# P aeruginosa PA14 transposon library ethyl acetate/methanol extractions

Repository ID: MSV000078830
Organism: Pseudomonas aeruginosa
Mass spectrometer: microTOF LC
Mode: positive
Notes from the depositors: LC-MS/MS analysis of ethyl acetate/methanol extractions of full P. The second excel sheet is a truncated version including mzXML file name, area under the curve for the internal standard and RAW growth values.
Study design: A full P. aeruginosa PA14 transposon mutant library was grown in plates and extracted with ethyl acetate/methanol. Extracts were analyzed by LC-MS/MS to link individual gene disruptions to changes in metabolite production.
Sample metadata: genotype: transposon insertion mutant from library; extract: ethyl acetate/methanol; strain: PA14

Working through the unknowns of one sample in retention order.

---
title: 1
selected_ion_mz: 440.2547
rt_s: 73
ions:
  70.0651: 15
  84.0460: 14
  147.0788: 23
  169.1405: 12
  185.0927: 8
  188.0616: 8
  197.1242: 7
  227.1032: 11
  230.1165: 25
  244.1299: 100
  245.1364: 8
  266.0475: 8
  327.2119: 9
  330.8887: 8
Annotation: Likely formula C20H33N5O6 ([M+H]+, ion C20H34N5O6+). A better scan would help confirm this.
Assigned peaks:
  245.1364 = C12H21O5+ (loss of C8H13N5O)
  244.1299 = C10H18N3O4+ (loss of C10H16N2O2)
  230.1165 = C14H16NO2+
  227.1032 = C10H15N2O4+
  197.1242 = C5H17N4O4+
  185.0927 = C8H13N2O3+
  84.0460 = C4H6NO+
  70.0651 = C4H8N+
Ranked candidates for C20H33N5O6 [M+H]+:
  CC(C)C(NC(=O)C1CCCN1)C(=O)N1CCCC1C(=O)NC(CCC(N)=O)C(=O)O (in silico), p=0.19
  something else, p=0.81

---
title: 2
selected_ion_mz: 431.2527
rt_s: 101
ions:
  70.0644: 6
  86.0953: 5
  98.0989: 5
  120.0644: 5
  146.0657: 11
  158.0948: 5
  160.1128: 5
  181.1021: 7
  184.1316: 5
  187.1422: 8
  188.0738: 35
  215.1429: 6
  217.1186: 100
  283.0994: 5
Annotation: Ion formula probably C24H35N2O5+. A better scan would help confirm this.
Assigned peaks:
  217.1186 = C9H17N2O4+
  215.1429 = C15H19O+
  187.1422 = C9H19N2O2+
  184.1316 = C10H18NO2+
  181.1021 = C14H13+
  160.1128 = C11H14N+
  158.0948 = C11H12N+
  120.0644 = C4H10NO3+
  86.0953 = C5H12N+
  70.0644 = C4H8N+

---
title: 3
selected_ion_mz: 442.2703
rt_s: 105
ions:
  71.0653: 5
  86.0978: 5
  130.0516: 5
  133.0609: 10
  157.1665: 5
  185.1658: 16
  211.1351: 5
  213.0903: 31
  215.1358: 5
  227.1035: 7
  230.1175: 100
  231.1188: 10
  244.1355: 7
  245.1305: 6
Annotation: Likely formula C20H35N5O6 ([M+H]+, ion C20H36N5O6+).
Assigned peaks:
  230.1175 = C14H16NO2+
  227.1035 = C10H15N2O4+
  213.0903 = C14H13O2+
  185.1658 = C10H21N2O+
  133.0609 = C4H9N2O3+
  130.0516 = C5H8NO3+
  86.0978 = C5H12N+
Ranked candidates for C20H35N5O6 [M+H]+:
  CCC(C)C(N)C(=O)NC(C(=O)N1CCCC1C(=O)NC(CC(N)=O)C(=O)O)C(C)C (in silico), p=0.06
  CC(C)CC(N)C(=O)NC(C(=O)N1CCCC1C(=O)NC(CC(N)=O)C(=O)O)C(C)C (in silico), p=0.04
  something else, p=0.90

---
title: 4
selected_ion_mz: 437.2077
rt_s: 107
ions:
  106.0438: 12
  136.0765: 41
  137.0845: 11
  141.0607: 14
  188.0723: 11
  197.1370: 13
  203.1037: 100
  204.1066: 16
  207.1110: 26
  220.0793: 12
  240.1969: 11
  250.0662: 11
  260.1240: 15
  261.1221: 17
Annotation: Likely formula C20H28N4O7 ([M+H]+, ion C20H29N4O7+). A better scan would help confirm this.
Assigned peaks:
  260.1240 = C10H18N3O5+ (loss of C10H11NO2)
  250.0662 = C7H12N3O7+ (loss of C13H17N)
  240.1969 = C14H26NO2+ (loss of C6H3N3O5)
  203.1037 = C8H15N2O4+
  188.0723 = C11H10NO2+
  136.0765 = C8H10NO+
Ranked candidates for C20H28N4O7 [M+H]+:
  CC(NC(=O)C(N)Cc1ccc(O)cc1)C(=O)N1CCCC1C(=O)NC(CO)C(=O)O (in silico), p=0.07
  CC(N)C(=O)NC(Cc1ccc(O)cc1)C(=O)N1CCCC1C(=O)NC(CO)C(=O)O (in silico), p=0.05
  something else, p=0.88

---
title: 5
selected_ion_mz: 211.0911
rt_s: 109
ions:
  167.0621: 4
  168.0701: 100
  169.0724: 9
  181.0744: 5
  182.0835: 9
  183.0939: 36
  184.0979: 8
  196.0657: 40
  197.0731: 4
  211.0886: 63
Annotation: Ion formula probably C10H15N2OS+. Another ion of the same compound would help confirm this.
Assigned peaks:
  211.0886 = C10H15N2OS+ (precursor)
  197.0731 = C9H13N2OS+ (loss of CH2)
  183.0939 = C9H15N2S+ (loss of CO)

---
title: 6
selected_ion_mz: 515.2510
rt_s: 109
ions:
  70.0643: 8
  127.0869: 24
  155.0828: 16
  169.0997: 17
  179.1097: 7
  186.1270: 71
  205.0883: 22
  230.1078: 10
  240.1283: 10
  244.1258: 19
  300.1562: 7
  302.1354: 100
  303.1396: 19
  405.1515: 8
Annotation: Likely formula C21H34N6O9 ([M+H]+, ion C21H35N6O9+). Likely class: Carboxylic acids and derivatives. A better scan would help confirm this.
Assigned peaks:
  244.1258 = C5H18N5O6+
  240.1283 = C6H18N5O5+
  186.1270 = C13H16N+
  169.0997 = C13H13+
  155.0828 = C7H11N2O2+
  127.0869 = C6H11N2O+
  70.0643 = C4H8N+
Ranked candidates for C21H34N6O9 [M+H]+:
  CC(C)C(NC(=O)C(N)CC(N)=O)C(=O)N1CCCC1C(=O)NCC(=O)NC(CCC(=O)O)C(=O)O (in silico), p=0.17
  something else, p=0.83

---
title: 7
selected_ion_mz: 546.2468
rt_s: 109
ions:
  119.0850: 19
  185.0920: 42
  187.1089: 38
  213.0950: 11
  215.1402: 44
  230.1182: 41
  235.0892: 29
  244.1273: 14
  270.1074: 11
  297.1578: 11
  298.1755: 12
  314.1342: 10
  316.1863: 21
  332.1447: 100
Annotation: Likely formula C22H35N5O11 ([M+H]+, ion C22H36N5O11+). A better scan would help confirm this.
Assigned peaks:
  235.0892 = C15H11N2O+
  230.1182 = C14H16NO2+
  215.1402 = C10H19N2O3+
  187.1089 = C8H15N2O3+
  185.0920 = C8H13N2O3+
  119.0850 = C9H11+
Ranked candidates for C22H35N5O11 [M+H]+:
  CC(C)C(NC(=O)C(N)CC(=O)O)C(=O)N1CCCC1C(=O)NC(CO)C(=O)NC(CCC(=O)O)C(=O)O (in silico), p=0.17
  something else, p=0.83

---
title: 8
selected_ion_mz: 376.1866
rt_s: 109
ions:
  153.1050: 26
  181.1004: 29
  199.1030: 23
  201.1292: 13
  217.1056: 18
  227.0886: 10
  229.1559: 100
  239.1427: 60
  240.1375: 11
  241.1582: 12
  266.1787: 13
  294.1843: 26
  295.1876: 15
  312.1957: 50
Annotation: Ion formula probably C19H26N3O5+. A better scan would help confirm this.
Assigned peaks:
  294.1843 = C15H24N3O3+ (loss of C4H2O2)
  241.1582 = C17H21O+ (loss of C2H5N3O4)
  240.1375 = C16H18NO+ (loss of C3H8N2O4)
  239.1427 = C17H19O+ (loss of C2H7N3O4)
  201.1292 = C14H17O+ (loss of C5H9N3O4)
  181.1004 = C14H13+ (loss of C5H13N3O5)
Ranked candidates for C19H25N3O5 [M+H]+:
  Pro-Tyr-Pro, O=C(NC(Cc1ccc(O)cc1)C(=O)N1CCCC1C(=O)O)C1CCCN1, p=0.24
  something else, p=0.76

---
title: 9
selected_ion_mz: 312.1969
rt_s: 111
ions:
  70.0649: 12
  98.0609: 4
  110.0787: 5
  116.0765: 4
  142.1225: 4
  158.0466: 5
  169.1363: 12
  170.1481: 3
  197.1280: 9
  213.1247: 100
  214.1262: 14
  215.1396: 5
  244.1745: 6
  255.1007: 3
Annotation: Ion formula probably C20H26NO2+. A better scan would help confirm this. Some main peaks are unassigned, so the spectrum may be mixed.

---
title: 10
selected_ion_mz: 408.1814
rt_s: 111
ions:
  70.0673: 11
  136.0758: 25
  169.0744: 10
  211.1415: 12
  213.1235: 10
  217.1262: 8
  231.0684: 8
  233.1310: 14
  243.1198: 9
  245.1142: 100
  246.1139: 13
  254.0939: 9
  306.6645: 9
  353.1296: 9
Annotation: Tentatively Tyr-Pro-Glu, NC(Cc1ccc(O)cc1)C(=O)N1CCCC1C(=O)NC(CCC(=O)O)C(=O)O or a related isomer (C19H25N3O7, [M+H]+). A better scan would help confirm this.
Assigned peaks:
  246.1139 = C14H16NO3+ (loss of C5H10N2O4)
  245.1142 = C10H17N2O5+ (loss of C9H9NO2)
  213.1235 = C10H17N2O3+ (loss of C9H9NO4)
  169.0744 = C11H9N2+
  136.0758 = C8H10NO+
Ranked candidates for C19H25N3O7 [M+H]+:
  Tyr-Pro-Glu, NC(Cc1ccc(O)cc1)C(=O)N1CCCC1C(=O)NC(CCC(=O)O)C(=O)O, p=0.54
  something else, p=0.46

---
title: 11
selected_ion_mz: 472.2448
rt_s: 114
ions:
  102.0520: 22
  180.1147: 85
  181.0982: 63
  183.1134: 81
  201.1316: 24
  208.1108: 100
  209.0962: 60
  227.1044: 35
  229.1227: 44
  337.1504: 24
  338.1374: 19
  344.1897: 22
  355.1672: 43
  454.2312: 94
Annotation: Ion formula probably C20H34N5O8+. A better scan would help confirm this.
Assigned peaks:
  454.2312 = C20H32N5O7+ (loss of H2O)
  337.1504 = C15H21N4O5+ (loss of C5H13NO3)
  229.1227 = C15H17O2+
  209.0962 = C15H13O+
  208.1108 = C15H14N+
  183.1134 = C9H15N2O2+
  181.0982 = C9H13N2O2+

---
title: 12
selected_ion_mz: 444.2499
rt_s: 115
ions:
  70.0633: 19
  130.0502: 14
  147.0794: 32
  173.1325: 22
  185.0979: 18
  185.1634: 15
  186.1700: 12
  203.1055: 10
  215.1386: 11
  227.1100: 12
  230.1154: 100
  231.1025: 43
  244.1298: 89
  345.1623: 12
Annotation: Likely formula C19H33N5O7 ([M+H]+, ion C19H34N5O7+). A better scan would help confirm this.
Assigned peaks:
  345.1623 = C15H25N2O7+ (loss of C4H9N3)
  244.1298 = C10H18N3O4+
  231.1025 = C14H15O3+
  227.1100 = C8H19O7+
  215.1386 = C10H19N2O3+
  203.1055 = C13H15O2+
  186.1700 = C8H20N5+
  185.0979 = C13H13O+
  173.1325 = C13H17+
  147.0794 = C10H11O+
  130.0502 = C5H8NO3+
  70.0633 = C4H8N+
Ranked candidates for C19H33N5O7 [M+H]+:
  CC(C)C(NC(=O)C1CCCN1C(=O)C(NC(=O)C(N)CCC(N)=O)C(C)O)C(=O)O (in silico), p=0.11
  something else, p=0.89

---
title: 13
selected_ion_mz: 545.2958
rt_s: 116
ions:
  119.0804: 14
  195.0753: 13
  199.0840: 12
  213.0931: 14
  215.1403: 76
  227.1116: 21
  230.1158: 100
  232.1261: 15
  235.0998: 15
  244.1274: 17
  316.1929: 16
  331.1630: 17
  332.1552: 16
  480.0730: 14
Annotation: Likely formula C23H40N6O9 ([M+H]+, ion C23H41N6O9+). A better scan would help confirm this.
Assigned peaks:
  332.1552 = C12H22N5O6+
  331.1630 = C13H23N4O6+
  316.1929 = C19H26NO3+
  235.0998 = C14H11N4+
  215.1403 = C10H19N2O3+
  195.0753 = C9H11N2O3+
  119.0804 = C4H11N2O2+
Ranked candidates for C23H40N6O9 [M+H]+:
  CC(C)C(NC(=O)C1CCCN1C(=O)C(NC(=O)C(CCC(N)=O)NC(=O)C(N)C(C)O)C(C)O)C(=O)O (in silico), p=0.11
  something else, p=0.89

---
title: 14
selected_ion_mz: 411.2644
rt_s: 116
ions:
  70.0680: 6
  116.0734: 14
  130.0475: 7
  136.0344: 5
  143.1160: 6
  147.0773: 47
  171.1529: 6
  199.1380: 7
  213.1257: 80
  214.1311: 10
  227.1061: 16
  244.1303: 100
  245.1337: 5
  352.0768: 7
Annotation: Tentatively CC(C)C(N)C(=O)NC(C(=O)N1CCCC1C(=O)N1CCCC1C(=O)O)C(C)C or a related isomer (C20H34N4O5, [M+H]+). A better scan would help confirm this.
Assigned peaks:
  244.1303 = C10H18N3O4+ (loss of C10H17NO)
  147.0773 = C5H11N2O3+
  143.1160 = C7H15N2O+
Ranked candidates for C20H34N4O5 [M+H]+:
  CC(C)C(N)C(=O)NC(C(=O)N1CCCC1C(=O)N1CCCC1C(=O)O)C(C)C, p=0.59
  something else, p=0.41

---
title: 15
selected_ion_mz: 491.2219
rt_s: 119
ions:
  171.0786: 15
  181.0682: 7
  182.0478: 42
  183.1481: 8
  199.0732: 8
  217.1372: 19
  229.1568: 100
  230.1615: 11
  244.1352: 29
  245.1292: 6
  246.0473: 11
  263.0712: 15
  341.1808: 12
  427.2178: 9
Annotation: Likely formula C20H34N4O8S ([M+H]+, ion C20H35N4O8S+). Likely class: Polypeptides. A better scan would help confirm this.
Assigned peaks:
  217.1372 = C10H21N2OS+
  183.1481 = C10H19N2O+
  182.0478 = C5H12NO4S+
  181.0682 = C10H13OS+
